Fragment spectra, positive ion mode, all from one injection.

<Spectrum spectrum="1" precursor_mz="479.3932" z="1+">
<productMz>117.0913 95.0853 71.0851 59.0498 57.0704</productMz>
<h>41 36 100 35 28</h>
<assignment>"C6H13O2+" "C7H11+" "C5H11+" "C3H7O+" "C4H9+"</assignment>
</Spectrum>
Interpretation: Best ion formula, uncertain: C26H55O7+. Class: Organooxygen compounds. Observed at 10.6 min.
Chance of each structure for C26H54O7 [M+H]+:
- CCCCCCCCOCC(C)OCC(C)OCC(C)OCC(C)OCC(C)OCC(C)O (in silico), p=0.12
- CCCCCCCCOC(C)COC(C)COC(C)COC(C)COC(C)COC(C)CO, p=0.10
- other, p=0.78

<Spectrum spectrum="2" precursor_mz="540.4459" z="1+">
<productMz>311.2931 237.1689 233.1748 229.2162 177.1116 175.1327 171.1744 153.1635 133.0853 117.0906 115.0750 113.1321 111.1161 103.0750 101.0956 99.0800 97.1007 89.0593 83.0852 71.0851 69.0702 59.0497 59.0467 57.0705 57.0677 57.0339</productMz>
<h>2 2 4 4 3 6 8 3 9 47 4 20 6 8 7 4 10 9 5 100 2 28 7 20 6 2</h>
<assignment>"" "" "" "" "" "C9H19O3+" "C11H23O+" "" "" "C6H13O2+" "C6H11O2+" "C8H17+" "C8H15+" "C5H11O2+" "C6H13O+" "" "C7H13+" "" "C6H11+" "C5H11+" "" "C3H7O+" "" "C4H9+" "" ""</assignment>
</Spectrum>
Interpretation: Tentatively CCCCCCCCCCCCOCC(C)OCC(C)OCCOCCOCCOCCOCCO or a related isomer (C28H58O8, [M+NH4]+). Observed at 10.6 min.

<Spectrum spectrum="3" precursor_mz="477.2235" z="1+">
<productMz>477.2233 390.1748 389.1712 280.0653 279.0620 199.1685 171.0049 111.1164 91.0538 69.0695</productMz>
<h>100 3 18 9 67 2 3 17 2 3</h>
<assignment>"C27H34NaO6+ precursor" "" "C23H26NaO4+ loss of C4H8O2" "" "C15H12NaO4+" "" "" "C8H15+" "" "C5H9+"</assignment>
</Spectrum>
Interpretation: Tentatively CC(C)C(=O)OCC(C)(C)C(OC(=O)c1ccccc1C(=O)OCc1ccccc1)C(C)C or a related isomer (C27H34O6, [M+Na]+). Observed at 10.4 min.
Chance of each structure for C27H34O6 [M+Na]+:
- CC(C)C(=O)OCC(C)(C)C(OC(=O)c1ccccc1C(=O)OCc1ccccc1)C(C)C, p=0.56
- CCCC(=O)OCC(C)(C)C(OC(=O)c1ccccc1C(=O)OCc1ccccc1)C(C)C, p=0.08
- CC(C)C(=O)OC(C(C)C)C(C)(C)COC(=O)c1ccccc1C(=O)OCc1ccccc1 (in silico), p=0.03
- other, p=0.33

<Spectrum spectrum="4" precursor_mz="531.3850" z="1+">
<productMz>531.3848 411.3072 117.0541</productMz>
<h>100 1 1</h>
<assignment>"C27H56NaO8+ precursor" "C22H44NaO5+" "C5H9O3+"</assignment>
</Spectrum>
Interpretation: Tentatively CCCCCCCCCCCCCOCCOCCOCCOCCOCCOCCOCCO or a related isomer (C27H56O8, [M+Na]+). Class: Organooxygen compounds. Another ion of the same compound would help confirm this. Observed at 10.3 min.

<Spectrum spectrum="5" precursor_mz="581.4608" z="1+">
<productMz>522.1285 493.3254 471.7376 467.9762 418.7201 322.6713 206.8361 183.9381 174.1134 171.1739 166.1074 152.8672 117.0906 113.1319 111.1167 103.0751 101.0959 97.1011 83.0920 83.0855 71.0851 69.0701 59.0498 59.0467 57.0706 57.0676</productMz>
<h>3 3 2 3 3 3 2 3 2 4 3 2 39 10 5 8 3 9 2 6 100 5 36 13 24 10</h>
<assignment>"" "" "" "" "" "" "" "" "" "" "" "" "C6H13O2+" "C8H17+" "C8H15+" "C5H11O2+" "" "C7H13+" "" "C6H11+" "C5H11+" "C5H9+" "C3H7O+" "" "C4H9+" ""</assignment>
</Spectrum>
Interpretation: Best ion formula, uncertain: C31H65O9+. Observed at 10.7 min.

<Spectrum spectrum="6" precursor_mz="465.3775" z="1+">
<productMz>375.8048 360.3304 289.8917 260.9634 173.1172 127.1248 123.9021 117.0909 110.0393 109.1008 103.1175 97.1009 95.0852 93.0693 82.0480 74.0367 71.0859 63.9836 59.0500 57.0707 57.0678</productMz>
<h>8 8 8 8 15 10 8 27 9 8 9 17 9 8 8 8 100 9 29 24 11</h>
<assignment>"" "" "" "" "C9H17O3+" "" "" "C6H13O2+" "" "C8H13+" "" "C7H13+" "C7H11+" "C7H9+" "" "" "C5H11+" "" "" "" ""</assignment>
</Spectrum>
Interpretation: Ion C25H53O7+, likely [M+H]+ of C25H52O7; structure open. A better scan would help confirm this. Observed at 10.3 min.
Chance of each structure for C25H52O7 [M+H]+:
- CCCCCCCCCCCCCOCCOCCOCCOCCOCCOCCO, p=0.28
- CCCCCCCCCCCCOCC(C)OCCOCCOCCOCCOCCO (in silico), p=0.03
- CCCCCCCCCCCCOCCCOCCOCCOCCOCCOCCO (in silico), p=0.03
- other, p=0.66

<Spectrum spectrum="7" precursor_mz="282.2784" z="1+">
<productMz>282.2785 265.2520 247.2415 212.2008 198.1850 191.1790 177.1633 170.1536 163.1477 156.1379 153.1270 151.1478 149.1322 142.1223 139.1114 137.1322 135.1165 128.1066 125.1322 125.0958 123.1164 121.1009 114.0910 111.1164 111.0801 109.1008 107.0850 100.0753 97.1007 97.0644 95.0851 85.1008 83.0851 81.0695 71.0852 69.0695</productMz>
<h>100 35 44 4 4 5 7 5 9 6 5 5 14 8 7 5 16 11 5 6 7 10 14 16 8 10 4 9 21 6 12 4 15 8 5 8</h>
<assignment>"C18H36NO+ precursor" "C18H33O+ loss of NH3" "C18H31+ loss of H2O + NH3" "C13H26NO+ loss of C5H10" "C12H24NO+ loss of C6H12" "" "" "C10H20NO+" "" "C9H18NO+" "C10H17O+" "C11H19+" "C11H17+" "C8H16NO+" "C9H15O+" "C10H17+" "C10H15+" "C7H14NO+" "C9H17+" "C8H13O+" "C9H15+" "C9H13+" "C6H12NO+" "C8H15+" "C7H11O+" "C8H13+" "C8H11+" "C5H10NO+" "C7H13+" "C6H9O+" "C7H11+" "C6H13+" "C6H11+" "C6H9+" "C5H11+" "C5H9+"</assignment>
</Spectrum>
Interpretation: Tentatively the lipid FA 18:1 amide (C18H35NO, [M+H]+). Observed at 10.6 min.

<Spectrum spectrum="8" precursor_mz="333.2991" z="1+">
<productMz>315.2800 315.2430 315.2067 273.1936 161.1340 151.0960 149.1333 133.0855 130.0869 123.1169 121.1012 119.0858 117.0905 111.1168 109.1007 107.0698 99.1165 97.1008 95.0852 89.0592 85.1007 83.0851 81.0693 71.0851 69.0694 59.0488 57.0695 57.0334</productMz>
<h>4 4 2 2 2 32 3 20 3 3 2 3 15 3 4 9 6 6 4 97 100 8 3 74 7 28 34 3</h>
<assignment>"" "" "" "" "" "C6H15O4+" "" "" "" "" "" "" "C6H13O2+" "" "" "C4H11O3+" "C7H15+" "C7H13+" "C7H11+" "" "C6H13+" "C6H11+" "" "C5H11+" "C5H9+" "C3H7O+" "C4H9+" ""</assignment>
</Spectrum>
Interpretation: Tentatively 2-[2-(2-tridecoxyethoxy)ethoxy]ethanol, CCCCCCCCCCCCCOCCOCCOCCO or a related isomer (C19H40O4, [M+H]+). Class: Organooxygen compounds. Observed at 10.5 min.
Chance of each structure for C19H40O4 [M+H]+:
- 2-[2-(2-tridecoxyethoxy)ethoxy]ethanol, CCCCCCCCCCCCCOCCOCCOCCO, p=0.61
- 2-[2-[2-(11-methyldodecoxy)ethoxy]ethoxy]ethanol, CC(C)CCCCCCCCCCOCCOCCOCCO, p=0.04
- other, p=0.35

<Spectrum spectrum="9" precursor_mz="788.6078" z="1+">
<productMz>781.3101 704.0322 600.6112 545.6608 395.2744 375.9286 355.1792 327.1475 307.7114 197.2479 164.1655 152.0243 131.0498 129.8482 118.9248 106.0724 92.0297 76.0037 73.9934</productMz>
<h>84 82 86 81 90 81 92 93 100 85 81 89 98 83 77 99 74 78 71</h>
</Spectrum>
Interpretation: Best ion formula, uncertain: C40H86NO13+. A better scan would help confirm this. Observed at 10.7 min.

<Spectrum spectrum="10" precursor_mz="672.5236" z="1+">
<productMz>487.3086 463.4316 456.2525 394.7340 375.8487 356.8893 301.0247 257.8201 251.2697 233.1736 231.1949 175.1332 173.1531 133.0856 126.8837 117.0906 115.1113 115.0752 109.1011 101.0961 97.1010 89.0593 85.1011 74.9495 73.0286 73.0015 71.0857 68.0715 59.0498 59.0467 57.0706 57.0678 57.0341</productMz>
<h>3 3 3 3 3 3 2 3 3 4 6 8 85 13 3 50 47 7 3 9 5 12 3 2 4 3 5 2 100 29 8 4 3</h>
<assignment>"" "" "" "" "" "" "" "" "" "C12H25O4+" "C13H27O3+" "C9H19O3+" "C10H21O2+" "C6H13O3+" "" "C6H13O2+" "C7H15O+" "C6H11O2+" "" "C6H13O+" "C7H13+" "C4H9O2+" "" "" "C3H5O2+" "" "C5H11+" "" "C3H7O+" "" "C4H9+" "" ""</assignment>
</Spectrum>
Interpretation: Ion C34H74NO11+, likely [M+NH4]+ of C34H70O11; structure open. Class: Organooxygen compounds. Observed at 10.3 min.
Chance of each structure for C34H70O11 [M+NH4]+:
- CCCCOC(C)COC(C)COC(C)COC(C)COC(C)COC(C)COC(C)COC(C)COC(C)COC(C)CO, p=0.23
- CCCCOCC(C)OCC(C)OCC(C)OCC(C)OCC(C)OCC(C)OCC(C)OCC(C)OCC(C)OCC(C)O (in silico), p=0.15
- other, p=0.62

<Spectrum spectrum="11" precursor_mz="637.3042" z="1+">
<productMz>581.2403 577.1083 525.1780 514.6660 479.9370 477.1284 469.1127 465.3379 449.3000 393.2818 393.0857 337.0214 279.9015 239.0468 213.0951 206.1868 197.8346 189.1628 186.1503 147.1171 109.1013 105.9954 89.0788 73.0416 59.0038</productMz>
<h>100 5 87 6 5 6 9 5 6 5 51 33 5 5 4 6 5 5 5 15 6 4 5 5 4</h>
<assignment>"C29H43O8P2+ loss of C4H8" "" "C25H35O8P2+" "" "" "" "" "" "" "" "C15H23O8P2+" "" "" "C11H12O4P+" "" "" "" "C14H21+" "" "C11H15+" "C8H13+" "" "" "" ""</assignment>
</Spectrum>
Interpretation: [M+H]+ of C33H50O8P2; best candidate, uncertain: CC(C)(C)c1ccc(OP2(=O)OCC3(CO2)COP(=O)(Oc2ccc(C(C)(C)C)cc2C(C)(C)C)OC3)c(C(C)(C)C)c1. A better scan would help confirm this. Observed at 10.5 min.
Chance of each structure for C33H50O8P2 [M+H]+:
- CC(C)(C)c1ccc(OP2(=O)OCC3(CO2)COP(=O)(Oc2ccc(C(C)(C)C)cc2C(C)(C)C)OC3)c(C(C)(C)C)c1, p=0.60
- other, p=0.40

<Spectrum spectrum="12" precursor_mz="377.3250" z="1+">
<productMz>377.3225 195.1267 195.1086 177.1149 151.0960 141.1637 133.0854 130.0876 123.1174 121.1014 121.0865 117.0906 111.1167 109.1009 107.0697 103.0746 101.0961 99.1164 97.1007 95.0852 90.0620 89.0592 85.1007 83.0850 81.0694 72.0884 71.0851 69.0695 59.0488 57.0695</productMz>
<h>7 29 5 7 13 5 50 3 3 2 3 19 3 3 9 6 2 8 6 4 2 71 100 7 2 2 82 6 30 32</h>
<assignment>"C21H45O5+ precursor" "" "" "" "C6H15O4+" "C10H21+" "" "" "" "" "" "C6H13O2+" "" "" "C4H11O3+" "C5H11O2+" "" "C7H15+" "C7H13+" "" "" "" "C6H13+" "C6H11+" "" "" "C5H11+" "C5H9+" "C3H7O+" "C4H9+"</assignment>
</Spectrum>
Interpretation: Tentatively 2-[2-[2-(2-tridecoxyethoxy)ethoxy]ethoxy]ethanol, CCCCCCCCCCCCCOCCOCCOCCOCCO or a related isomer (C21H44O5, [M+H]+). Class: Organooxygen compounds. Observed at 10.4 min.
Chance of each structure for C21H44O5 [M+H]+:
- 2-[2-[2-(2-tridecoxyethoxy)ethoxy]ethoxy]ethanol, CCCCCCCCCCCCCOCCOCCOCCOCCO, p=0.35
- other, p=0.65

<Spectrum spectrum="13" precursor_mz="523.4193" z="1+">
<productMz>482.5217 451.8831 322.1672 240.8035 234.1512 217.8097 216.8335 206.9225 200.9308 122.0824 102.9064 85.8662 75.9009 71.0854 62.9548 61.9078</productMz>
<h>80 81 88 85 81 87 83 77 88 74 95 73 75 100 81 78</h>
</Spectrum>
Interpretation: Best ion formula, uncertain: C28H59O8+. A better scan would help confirm this. Observed at 10.5 min.

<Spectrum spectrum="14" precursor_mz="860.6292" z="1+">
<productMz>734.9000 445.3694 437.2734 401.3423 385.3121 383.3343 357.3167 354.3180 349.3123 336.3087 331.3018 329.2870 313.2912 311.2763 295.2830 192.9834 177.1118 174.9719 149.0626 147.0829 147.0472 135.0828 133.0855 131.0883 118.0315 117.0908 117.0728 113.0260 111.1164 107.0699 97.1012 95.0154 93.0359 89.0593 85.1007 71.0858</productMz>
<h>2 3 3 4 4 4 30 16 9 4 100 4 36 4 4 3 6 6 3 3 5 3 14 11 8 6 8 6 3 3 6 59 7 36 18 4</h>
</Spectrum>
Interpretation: Best ion formula, uncertain: C43H90NO15+. This spectrum alone may not be enough to confirm it. Observed at 10.7 min.

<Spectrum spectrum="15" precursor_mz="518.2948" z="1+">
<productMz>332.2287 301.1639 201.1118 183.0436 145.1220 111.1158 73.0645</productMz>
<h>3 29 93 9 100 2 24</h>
<assignment>"" "C15H25O6+" "C10H17O4+" "C12H7O2+" "C8H17O2+" "" "C4H9O+"</assignment>
</Spectrum>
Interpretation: Best ion formula, uncertain: C25H44NO10+. Observed at 10.6 min.
Chance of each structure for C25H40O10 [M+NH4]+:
- CC(C)C1OC(=O)C(C(C)C)OC(=O)C(C(C)C)OC(=O)C(C(C)C)OC(=O)C(C(C)C)OC1=O (in silico), p=0.16
- other, p=0.84

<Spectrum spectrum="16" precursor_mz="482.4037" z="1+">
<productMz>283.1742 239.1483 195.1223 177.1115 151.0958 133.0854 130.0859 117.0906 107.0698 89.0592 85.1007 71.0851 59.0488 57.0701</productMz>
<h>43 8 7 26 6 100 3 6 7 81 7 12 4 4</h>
<assignment>"C12H27O7+" "C10H23O6+" "C8H19O5+" "" "C6H15O4+" "" "" "C6H13O2+" "C4H11O3+" "" "C6H13+" "C5H11+" "" ""</assignment>
</Spectrum>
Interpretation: Ion C25H56NO7+, likely [M+NH4]+ of C25H52O7; structure open. Class: Organooxygen compounds. Observed at 10.4 min.
Chance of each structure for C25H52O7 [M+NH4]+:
- CCCCCCCCCCCCCOCCOCCOCCOCCOCCOCCO, p=0.27
- CCCCCCCCCCCC(C)OCCOCCOCCOCCOCCOCCO (in silico), p=0.08
- other, p=0.65

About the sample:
Source given for the study: environmental samples
Instrument: LTQ Orbitrap Elite
Study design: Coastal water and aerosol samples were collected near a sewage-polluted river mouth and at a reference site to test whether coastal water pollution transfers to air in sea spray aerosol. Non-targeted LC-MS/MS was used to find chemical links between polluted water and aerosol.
Sample metadata: material: sea spray aerosol on filter
Study: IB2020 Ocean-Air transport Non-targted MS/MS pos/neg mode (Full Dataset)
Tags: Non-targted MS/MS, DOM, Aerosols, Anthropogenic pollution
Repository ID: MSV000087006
